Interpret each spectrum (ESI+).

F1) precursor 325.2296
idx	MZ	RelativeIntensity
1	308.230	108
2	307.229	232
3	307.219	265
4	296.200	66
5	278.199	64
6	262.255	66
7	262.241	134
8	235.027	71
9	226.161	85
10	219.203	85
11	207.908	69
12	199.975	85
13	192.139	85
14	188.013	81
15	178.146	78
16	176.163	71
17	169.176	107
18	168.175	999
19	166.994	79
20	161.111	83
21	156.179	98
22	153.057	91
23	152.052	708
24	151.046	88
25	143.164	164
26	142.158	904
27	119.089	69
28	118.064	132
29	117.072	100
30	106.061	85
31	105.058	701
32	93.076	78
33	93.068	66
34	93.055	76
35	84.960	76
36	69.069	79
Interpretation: Mass differences fit H2O to 307.219. Low-mass fragments fit 168.175 C11H22N+, 142.158 C9H20N+, 93.055 C3H9O3+, 69.069 C5H9+. Tentative formulas, best first: C18H33N2OS+ 0.31. Retention 7.3 min.

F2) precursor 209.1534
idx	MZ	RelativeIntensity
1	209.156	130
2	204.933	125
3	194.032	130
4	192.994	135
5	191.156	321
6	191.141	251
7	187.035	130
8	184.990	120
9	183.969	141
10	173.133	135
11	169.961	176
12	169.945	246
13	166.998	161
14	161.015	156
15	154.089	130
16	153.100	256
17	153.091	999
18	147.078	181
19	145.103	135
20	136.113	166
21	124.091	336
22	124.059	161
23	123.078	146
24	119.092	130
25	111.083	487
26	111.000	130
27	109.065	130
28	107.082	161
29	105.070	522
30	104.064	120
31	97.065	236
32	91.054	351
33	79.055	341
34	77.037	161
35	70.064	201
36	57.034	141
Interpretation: Mass differences fit 2 H2O to 173.133, C4H8 to 153.091. Low-mass fragments fit 109.065 C7H9O+, 105.070 C8H9+, 97.065 C6H9O+, 91.054 C7H7+, 57.034 C3H5O+. Retention 7.2 min.

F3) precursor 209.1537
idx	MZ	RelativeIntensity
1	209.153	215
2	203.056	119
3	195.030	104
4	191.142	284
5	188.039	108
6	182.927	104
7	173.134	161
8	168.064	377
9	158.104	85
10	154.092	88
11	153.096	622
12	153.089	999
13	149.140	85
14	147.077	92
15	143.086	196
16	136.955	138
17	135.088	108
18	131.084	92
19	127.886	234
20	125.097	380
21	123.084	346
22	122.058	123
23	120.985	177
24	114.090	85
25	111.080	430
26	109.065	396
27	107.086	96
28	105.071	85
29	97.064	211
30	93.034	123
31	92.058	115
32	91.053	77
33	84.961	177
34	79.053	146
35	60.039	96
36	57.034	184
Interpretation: Composition C13H21O2+; not identified further. Some main peaks are unassigned, so the spectrum may be mixed. Retention 7.0 min.

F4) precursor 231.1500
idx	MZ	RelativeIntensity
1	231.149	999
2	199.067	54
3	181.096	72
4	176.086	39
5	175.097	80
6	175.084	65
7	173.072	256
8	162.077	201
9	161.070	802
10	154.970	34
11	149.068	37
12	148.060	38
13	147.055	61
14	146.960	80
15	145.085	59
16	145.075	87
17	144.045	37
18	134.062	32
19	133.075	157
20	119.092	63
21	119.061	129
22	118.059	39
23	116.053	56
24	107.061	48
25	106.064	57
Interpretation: Tentative formulas, best first: C14H19N2O+ 0.19. Retention 7.2 min.

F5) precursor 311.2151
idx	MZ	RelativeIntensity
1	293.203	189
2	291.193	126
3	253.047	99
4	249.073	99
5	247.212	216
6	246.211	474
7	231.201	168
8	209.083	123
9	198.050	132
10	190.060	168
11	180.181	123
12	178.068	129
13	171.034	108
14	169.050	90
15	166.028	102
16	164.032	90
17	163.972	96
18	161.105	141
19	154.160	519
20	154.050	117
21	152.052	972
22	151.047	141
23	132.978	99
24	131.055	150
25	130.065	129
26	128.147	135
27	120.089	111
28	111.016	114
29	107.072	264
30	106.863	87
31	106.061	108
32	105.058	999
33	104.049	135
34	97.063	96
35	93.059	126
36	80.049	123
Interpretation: Low-mass fragments fit 154.160 C10H20N+, 104.049 C7H6N+, 80.049 C5H6N+. Tentative formulas, best first: C17H31N2OS+ 0.24. Retention 7.2 min.

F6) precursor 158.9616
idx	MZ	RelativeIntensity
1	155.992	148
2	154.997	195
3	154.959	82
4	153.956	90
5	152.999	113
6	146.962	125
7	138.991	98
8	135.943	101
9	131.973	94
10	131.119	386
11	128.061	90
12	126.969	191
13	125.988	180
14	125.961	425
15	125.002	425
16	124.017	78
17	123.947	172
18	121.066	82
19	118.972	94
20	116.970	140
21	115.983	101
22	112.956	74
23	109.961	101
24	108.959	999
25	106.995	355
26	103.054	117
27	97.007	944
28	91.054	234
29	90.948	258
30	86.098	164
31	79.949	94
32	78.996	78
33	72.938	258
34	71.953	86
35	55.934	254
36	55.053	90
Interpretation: Reads as inorganic or metal-containing ion. Retention 7.2 min.

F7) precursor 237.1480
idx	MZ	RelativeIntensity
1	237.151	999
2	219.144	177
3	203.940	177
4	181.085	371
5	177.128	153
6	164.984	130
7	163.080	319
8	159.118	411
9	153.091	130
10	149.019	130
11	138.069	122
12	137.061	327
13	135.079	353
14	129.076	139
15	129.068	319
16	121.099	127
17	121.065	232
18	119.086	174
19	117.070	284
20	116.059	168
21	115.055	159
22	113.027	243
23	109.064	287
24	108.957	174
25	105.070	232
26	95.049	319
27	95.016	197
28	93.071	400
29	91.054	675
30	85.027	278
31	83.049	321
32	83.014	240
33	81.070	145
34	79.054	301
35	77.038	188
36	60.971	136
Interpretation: Mass differences fit C4H8 to 181.085, C2H4O2 to 177.128. Low-mass fragments fit 159.118 C12H15+, 137.061 C8H9O2+, 121.065 C8H9O+, 119.086 C9H11+, 117.070 C9H9+, 105.070 C8H9+, 91.054 C7H7+, 81.070 C6H9+, 79.054 C6H7+, 77.038 C6H5+. Retention 7.2 min.

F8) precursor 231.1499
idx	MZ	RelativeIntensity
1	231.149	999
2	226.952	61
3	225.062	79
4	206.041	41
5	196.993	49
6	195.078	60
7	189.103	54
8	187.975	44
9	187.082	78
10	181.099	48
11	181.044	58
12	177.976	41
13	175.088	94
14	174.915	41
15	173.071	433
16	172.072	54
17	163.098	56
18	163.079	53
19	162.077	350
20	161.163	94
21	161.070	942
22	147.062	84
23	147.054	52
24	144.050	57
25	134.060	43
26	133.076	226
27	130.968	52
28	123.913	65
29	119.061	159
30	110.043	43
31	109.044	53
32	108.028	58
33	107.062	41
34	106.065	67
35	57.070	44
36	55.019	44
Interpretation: Mass differences fit C4H8 to 175.088. Low-mass fragments fit 106.065 C7H8N+. Retention 7.2 min.

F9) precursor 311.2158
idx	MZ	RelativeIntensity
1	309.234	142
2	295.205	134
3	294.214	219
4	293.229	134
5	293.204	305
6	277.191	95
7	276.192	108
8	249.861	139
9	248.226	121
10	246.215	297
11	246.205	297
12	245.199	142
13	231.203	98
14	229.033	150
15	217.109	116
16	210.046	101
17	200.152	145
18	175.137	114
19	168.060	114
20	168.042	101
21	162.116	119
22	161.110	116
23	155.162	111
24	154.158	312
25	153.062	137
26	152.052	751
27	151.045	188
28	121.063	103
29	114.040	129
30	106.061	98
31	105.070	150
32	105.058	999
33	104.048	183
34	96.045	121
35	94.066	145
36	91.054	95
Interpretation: Low-mass fragments fit 105.070 C8H9+, 94.066 C6H8N+, 91.054 C7H7+. Retention 7.2 min.

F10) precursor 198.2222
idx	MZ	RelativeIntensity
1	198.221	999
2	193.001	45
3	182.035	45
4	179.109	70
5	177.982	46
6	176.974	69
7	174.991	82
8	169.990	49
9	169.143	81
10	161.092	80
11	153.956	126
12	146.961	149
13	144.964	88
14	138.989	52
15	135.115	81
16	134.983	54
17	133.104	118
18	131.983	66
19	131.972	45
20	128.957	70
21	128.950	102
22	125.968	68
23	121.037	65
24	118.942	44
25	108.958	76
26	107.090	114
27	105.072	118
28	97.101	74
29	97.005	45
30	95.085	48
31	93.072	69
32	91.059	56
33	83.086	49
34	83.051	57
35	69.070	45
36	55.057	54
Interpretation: Tentative composition C13H28N+. The call may need more than this one scan. Retention 7.2 min.

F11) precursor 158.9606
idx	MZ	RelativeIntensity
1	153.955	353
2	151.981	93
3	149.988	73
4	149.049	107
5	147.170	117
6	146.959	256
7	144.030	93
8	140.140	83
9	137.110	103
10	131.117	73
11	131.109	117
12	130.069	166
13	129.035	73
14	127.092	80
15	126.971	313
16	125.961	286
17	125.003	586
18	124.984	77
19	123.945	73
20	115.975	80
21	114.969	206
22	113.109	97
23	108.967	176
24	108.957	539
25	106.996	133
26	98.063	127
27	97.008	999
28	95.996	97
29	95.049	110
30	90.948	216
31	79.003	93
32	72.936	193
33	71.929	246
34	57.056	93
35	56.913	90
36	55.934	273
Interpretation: Reads as inorganic or metal-containing ion. Retention 7.0 min.

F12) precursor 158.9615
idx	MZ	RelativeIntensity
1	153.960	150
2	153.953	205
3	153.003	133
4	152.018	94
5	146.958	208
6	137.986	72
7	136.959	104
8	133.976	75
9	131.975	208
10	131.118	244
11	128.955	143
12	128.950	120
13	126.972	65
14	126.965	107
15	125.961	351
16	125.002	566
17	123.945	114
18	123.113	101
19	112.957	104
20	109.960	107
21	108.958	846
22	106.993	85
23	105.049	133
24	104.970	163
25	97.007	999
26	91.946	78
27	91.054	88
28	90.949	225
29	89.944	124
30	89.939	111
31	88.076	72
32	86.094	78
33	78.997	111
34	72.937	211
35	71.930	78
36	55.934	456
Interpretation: Reads as inorganic or metal-containing ion. Retention 7.0 min.

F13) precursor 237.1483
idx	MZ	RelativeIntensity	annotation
1	237.149	999	C14H21O3+ precursor
2	219.148	109
3	219.135	219
4	201.126	101	C14H17O+ (loss of 2 H2O)
5	181.090	389
6	181.084	394
7	177.130	183
8	173.131	92
9	163.074	178
10	159.116	630	C12H15+ (loss of C2H6O3)
11	151.075	88	C9H11O2+ (loss of C5H10O)
12	147.081	95	C10H11O+ (loss of C4H10O2)
13	144.091	110
14	143.092	85
15	142.078	91	C11H10+•
16	139.075	116	C8H11O2+ (loss of C6H10O)
17	137.058	369
18	135.080	272	C9H11O+
19	133.102	127	C10H13+
20	132.092	101
21	131.086	168	C10H11+
22	129.070	124	C10H9+
23	123.045	86	C7H7O2+
24	121.066	203
25	117.069	198	C9H9+
26	109.065	407	C7H9O+
27	107.085	83	C8H11+
28	105.072	130
29	95.050	187
30	95.018	122
31	93.070	200	C7H9+
32	91.055	671	C7H7+
33	85.028	264	C4H5O2+
34	83.049	85	C5H7O+
35	81.069	147	C6H9+
36	79.055	104	C6H7+
Interpretation: Likely formula C14H20O3 ([M+H]+, ion C14H21O3+). Retention 7.3 min.

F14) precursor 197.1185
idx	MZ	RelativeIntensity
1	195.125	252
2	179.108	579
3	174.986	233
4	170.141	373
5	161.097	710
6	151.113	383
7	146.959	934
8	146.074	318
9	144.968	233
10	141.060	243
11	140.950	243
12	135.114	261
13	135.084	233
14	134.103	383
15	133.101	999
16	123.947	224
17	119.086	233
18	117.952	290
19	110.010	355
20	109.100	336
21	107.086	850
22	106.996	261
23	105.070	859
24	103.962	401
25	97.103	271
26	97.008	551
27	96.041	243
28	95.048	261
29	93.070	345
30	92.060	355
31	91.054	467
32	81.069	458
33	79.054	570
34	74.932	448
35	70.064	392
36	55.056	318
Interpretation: Mass differences fit H2O to 179.108, 2 H2O to 161.097, CH2O2 to 151.113. Low-mass fragments fit 151.113 C10H15O+, 133.101 C10H13+, 119.086 C9H11+, 107.086 C8H11+, 105.070 C8H9+, 93.070 C7H9+, 91.054 C7H7+, 79.054 C6H7+. Retention 7.2 min.

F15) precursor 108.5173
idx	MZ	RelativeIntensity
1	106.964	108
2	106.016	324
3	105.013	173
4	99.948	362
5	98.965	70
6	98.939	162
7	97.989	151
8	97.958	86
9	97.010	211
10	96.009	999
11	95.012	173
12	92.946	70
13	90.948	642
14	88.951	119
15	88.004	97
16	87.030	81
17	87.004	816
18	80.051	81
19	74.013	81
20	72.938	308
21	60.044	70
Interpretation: Not annotated. Retention 7.0 min.

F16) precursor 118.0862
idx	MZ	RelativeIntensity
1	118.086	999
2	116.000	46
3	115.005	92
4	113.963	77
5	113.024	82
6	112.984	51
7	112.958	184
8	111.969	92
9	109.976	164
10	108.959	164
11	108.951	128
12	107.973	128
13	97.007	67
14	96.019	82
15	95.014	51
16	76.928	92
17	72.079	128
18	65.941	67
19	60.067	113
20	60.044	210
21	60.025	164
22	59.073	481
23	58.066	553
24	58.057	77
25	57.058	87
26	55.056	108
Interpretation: Composition C5H12NO2+; not identified further. Retention 7.1 min.

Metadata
Organism or sample type: Dictyotales
Mass spectrometer: UHPLC-ESI-MS qTof
Preparation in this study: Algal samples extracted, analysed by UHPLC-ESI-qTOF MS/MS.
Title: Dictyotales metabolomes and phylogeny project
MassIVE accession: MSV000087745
